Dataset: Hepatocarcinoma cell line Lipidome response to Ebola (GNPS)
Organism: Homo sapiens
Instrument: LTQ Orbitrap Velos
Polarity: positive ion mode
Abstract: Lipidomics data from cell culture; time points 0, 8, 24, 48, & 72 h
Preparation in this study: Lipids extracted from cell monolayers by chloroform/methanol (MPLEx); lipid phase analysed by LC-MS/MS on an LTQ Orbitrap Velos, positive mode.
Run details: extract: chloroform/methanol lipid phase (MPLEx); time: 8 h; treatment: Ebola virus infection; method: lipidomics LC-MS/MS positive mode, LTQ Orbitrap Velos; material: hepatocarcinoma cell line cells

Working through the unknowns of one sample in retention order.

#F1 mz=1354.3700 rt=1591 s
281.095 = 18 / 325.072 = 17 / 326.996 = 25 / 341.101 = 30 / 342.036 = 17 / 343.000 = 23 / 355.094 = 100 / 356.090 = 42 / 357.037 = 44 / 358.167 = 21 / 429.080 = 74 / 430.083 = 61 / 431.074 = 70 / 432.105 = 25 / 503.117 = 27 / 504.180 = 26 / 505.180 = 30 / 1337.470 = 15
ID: Reads as siloxane background ion. A better scan would help confirm this. Confidence 0.93.

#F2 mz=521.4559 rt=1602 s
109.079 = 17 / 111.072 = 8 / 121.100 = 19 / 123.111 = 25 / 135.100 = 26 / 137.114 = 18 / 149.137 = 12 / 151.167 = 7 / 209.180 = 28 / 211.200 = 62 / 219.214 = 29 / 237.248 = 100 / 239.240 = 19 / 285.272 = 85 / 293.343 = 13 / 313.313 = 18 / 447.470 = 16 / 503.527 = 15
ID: Best ion formula, uncertain: C33H61O4+. Some main peaks are unassigned, so the spectrum may be mixed.

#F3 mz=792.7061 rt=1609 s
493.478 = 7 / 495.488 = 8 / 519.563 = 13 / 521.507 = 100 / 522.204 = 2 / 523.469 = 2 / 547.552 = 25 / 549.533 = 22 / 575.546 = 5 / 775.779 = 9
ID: Best ion formula, uncertain: C49H94NO6+. A better scan would help confirm this. Some main peaks are unassigned, so the spectrum may be mixed.

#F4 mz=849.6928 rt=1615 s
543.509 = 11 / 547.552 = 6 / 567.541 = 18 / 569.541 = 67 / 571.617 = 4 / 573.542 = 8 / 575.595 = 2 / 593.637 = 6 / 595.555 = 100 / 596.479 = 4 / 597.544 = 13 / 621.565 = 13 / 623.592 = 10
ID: The ion is C53H94NaO6+. A better scan would help confirm this.

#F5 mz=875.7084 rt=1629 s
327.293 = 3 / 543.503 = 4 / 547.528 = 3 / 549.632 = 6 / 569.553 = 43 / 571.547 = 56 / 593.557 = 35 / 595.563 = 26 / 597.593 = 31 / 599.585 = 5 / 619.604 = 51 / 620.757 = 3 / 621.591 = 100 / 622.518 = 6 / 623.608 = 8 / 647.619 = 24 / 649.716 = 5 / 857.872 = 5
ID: The ion is C55H96NaO6+. A better scan would help confirm this.

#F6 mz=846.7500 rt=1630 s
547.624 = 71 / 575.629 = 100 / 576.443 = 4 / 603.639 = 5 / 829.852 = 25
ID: Best ion formula, uncertain: C53H100NO6+. A better scan would help confirm this.

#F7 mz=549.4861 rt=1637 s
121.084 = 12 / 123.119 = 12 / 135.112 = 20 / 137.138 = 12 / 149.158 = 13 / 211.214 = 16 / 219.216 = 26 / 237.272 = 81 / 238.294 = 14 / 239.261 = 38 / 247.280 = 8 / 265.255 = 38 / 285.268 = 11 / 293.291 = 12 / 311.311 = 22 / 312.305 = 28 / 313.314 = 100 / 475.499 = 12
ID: Best ion formula, uncertain: C35H65O4+. A better scan would help confirm this.

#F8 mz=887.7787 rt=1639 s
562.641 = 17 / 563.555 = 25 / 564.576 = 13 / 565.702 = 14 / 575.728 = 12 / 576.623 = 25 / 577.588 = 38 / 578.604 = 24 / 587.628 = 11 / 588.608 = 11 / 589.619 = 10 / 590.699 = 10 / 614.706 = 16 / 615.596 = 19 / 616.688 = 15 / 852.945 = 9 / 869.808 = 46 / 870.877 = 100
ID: Best ion formula, uncertain: C55H103N2O6+. Another ion of the same compound would help confirm this.

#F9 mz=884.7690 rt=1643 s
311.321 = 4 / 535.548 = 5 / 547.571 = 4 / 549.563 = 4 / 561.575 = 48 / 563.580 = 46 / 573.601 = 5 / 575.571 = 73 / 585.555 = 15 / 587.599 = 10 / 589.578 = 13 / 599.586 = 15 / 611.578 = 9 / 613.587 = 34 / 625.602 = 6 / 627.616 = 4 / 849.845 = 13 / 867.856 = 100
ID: Best ion formula, uncertain: C56H102NO6+.

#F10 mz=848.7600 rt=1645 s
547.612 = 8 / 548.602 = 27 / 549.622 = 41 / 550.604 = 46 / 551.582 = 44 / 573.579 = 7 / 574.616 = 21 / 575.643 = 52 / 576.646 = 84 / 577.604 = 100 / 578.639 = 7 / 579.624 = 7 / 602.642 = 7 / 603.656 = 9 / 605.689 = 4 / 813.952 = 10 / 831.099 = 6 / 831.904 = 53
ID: Best ion formula, uncertain: C53H100NO6+. What was isolated is the M+2 isotope of that ion.

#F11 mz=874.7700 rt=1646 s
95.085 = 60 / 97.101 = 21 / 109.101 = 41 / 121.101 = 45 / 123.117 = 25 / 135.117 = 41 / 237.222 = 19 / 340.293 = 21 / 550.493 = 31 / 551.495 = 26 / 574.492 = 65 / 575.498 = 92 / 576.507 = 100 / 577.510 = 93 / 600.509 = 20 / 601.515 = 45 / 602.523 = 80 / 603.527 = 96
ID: Fragments with one fitting formula: 135.117 C10H15+, 123.117 C9H15+, 121.101 C9H13+, 109.101 C8H13+, 97.101 C7H13+, 95.085 C7H11+. Formula: undetermined. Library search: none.

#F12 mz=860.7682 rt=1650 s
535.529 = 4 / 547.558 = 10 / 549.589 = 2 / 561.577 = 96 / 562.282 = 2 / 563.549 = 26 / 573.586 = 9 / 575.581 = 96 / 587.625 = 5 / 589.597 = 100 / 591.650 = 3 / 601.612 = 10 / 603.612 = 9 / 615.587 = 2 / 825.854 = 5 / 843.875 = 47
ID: Best ion formula, uncertain: C54H102NO6+.

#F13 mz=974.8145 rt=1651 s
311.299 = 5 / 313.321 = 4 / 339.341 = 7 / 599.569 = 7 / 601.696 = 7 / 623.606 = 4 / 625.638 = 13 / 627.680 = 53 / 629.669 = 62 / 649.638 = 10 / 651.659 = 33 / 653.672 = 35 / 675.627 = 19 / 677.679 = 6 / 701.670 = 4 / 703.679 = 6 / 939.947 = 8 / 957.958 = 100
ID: Best ion formula, uncertain: C63H108NO6+. A better scan would help confirm this.

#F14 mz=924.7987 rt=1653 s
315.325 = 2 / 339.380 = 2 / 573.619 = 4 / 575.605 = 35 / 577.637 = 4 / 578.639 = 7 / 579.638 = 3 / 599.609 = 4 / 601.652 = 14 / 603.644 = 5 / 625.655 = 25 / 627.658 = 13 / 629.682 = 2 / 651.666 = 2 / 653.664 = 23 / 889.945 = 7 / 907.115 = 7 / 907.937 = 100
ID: Best ion formula, uncertain: C59H106NO6+. A better scan would help confirm this.

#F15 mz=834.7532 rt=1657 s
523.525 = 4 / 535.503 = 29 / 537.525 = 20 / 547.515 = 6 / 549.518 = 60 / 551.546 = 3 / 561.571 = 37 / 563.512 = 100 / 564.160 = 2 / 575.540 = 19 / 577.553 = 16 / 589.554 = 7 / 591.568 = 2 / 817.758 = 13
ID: Best ion formula, uncertain: C52H100NO6+. A better scan would help confirm this.
